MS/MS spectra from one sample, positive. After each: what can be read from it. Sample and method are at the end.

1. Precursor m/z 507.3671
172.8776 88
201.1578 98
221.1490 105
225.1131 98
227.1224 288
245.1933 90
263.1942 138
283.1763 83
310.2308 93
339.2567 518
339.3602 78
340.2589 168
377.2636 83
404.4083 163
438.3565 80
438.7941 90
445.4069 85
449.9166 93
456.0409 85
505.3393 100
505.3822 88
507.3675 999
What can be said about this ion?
Tentative composition C30H51O6+. A better scan would help confirm this. Some main peaks are unassigned, so the spectrum may be mixed. Retention 5.1 min.

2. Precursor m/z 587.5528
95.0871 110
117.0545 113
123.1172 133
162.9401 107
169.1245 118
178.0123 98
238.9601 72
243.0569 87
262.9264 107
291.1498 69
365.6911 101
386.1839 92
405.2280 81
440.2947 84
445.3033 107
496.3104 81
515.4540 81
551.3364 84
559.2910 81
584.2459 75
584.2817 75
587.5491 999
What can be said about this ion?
Tentative composition C36H72N2NaO2+. Another ion of the same compound would help confirm this. Retention 5.2 min.

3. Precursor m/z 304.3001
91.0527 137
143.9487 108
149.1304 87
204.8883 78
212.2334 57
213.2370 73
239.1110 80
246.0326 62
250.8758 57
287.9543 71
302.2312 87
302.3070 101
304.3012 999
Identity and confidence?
Tentative composition C21H38N+. Retention 4.4 min.

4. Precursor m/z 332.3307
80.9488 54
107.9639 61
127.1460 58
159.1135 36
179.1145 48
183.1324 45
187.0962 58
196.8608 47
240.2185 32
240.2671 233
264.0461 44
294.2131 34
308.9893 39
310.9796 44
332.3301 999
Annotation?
[M]+ of C23H42N; a weak lead is Benzyl-dimethyl-tetradecylammonium, CCCCCCCCCCCCCC[N+](C)(C)Cc1ccccc1 or something close to it. Retention 4.8 min.

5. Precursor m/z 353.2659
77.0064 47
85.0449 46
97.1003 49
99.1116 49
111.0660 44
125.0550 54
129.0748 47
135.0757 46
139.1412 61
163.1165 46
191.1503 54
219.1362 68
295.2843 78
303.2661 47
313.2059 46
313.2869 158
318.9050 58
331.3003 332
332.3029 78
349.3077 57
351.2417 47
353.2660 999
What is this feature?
Tentative composition C19H38NaO4+. Another ion of the same compound would help confirm this. Retention 5.2 min.

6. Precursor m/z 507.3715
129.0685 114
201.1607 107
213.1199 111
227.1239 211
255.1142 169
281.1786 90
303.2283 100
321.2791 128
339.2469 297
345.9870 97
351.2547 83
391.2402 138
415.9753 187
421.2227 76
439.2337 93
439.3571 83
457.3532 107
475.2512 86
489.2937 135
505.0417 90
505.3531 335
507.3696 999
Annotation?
Tentative composition C30H51O6+. A better scan would help confirm this. Retention 5.0 min.

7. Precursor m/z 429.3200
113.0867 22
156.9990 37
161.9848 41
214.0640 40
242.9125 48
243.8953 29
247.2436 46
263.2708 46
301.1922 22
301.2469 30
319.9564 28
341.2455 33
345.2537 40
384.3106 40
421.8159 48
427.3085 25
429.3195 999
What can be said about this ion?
Tentative composition C24H45O6+. A better scan would help confirm this. Retention 4.9 min.

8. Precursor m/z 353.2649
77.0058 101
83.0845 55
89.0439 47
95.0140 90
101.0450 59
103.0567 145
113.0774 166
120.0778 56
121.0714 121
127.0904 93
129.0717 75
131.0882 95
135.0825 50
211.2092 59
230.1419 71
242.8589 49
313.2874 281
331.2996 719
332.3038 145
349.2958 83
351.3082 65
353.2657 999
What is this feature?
Tentative composition C19H38NaO4+. Another ion of the same compound would help confirm this. Some main peaks are unassigned, so the spectrum may be mixed. Retention 5.2 min.

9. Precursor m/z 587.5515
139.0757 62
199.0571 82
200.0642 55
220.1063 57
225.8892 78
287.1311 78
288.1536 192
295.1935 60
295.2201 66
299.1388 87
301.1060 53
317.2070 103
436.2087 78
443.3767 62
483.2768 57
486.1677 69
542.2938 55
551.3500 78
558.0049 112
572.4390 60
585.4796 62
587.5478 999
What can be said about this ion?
Tentative composition C36H72N2NaO2+. Another ion of the same compound would help confirm this. Retention 5.2 min.

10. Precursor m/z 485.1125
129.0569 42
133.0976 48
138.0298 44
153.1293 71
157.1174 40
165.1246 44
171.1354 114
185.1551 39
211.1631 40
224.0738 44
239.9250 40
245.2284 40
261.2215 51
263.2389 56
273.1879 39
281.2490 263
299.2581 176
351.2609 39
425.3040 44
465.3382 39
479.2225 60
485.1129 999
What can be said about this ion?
Tentative composition C23H21F3N2NaO3S+. Another ion of the same compound would help confirm this. Retention 5.1 min.

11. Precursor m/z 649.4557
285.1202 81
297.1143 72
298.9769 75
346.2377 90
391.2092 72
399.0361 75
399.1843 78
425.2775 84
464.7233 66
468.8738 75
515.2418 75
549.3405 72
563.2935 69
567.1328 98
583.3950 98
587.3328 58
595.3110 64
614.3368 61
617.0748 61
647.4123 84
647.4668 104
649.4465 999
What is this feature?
The ion is C32H66NaO11+. Another ion of the same compound would help confirm this. Retention 4.9 min.

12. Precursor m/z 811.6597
184.0707 999 C5H15NO4P+
185.0807 95
216.1331 78
259.8458 43
319.9002 41
388.7937 53
419.9455 49
461.3643 43
497.3182 44
501.2130 48
501.3594 49
519.2915 55
580.4304 39
607.1500 44
627.3228 39
627.5261 43
685.9034 49
749.6083 61
774.7659 43
809.5883 49
809.6265 43
811.6683 227 precursor
Identity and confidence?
Likely the lipid SM 42:3;O2 (C47H91N2O6P, [M+H]+). A better scan would help confirm this. Retention 5.2 min.

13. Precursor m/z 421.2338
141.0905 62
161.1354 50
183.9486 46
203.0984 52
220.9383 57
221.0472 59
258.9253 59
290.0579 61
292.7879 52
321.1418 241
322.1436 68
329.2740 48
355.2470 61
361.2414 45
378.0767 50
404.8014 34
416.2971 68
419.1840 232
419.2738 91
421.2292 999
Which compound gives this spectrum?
The ion is C18H39NaO7P+. A better scan would help confirm this. Retention 4.6 min.

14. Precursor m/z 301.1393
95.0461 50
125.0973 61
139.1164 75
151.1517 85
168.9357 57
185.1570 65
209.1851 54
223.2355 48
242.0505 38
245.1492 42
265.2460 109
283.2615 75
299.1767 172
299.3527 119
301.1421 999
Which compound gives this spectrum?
Tentative composition C16H22NaO4+. A better scan would help confirm this. Retention 4.7 min.

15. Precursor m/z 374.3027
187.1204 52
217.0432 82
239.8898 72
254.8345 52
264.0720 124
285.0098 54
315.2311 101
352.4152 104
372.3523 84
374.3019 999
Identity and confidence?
Tentative composition C22H41NNaO2+. Another ion of the same compound would help confirm this. Retention 5.1 min.

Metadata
Organism: Homo sapiens
Acquired on: maXis
Dataset: DrugMetabolism
